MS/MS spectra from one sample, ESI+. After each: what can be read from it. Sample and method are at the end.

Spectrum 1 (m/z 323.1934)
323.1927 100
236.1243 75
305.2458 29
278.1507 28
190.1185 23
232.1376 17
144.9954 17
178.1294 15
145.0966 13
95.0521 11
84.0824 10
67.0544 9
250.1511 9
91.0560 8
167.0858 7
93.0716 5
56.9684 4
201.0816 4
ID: Best ion formula, uncertain: C15H28N2NaO4+. This ion alone may not settle the call. It comes off at 1114 s.

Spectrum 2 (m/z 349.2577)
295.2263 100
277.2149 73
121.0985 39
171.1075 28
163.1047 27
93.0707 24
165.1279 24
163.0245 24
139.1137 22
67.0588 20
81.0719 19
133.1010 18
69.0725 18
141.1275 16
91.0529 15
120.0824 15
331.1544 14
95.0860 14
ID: Neutral losses: 3 H2O to 295.2263. Small ions: 133.1010 C10H13+, 95.0860 C7H11+, 93.0707 C7H9+. It comes off at 1114 s.

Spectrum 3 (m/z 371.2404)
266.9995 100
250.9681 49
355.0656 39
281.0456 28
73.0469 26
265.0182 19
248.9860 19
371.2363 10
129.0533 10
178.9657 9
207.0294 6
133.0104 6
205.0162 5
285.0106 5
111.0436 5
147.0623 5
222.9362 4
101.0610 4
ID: Reads as siloxane background ion. Estimated probability 0.95. It comes off at 1117 s.

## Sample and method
Source given for the study: vinegar
Acquired on: Agilent 5977B,  TripleTOF5600
Material: commercial vinegar
Data set: Comprehensive Metabolomic Comparison of Five Cereal Vinegars Using Non-Targeted and Chemical Isotope Labeling LC-MS Analysis
Tags: GC-MS, LC-MS
Accession: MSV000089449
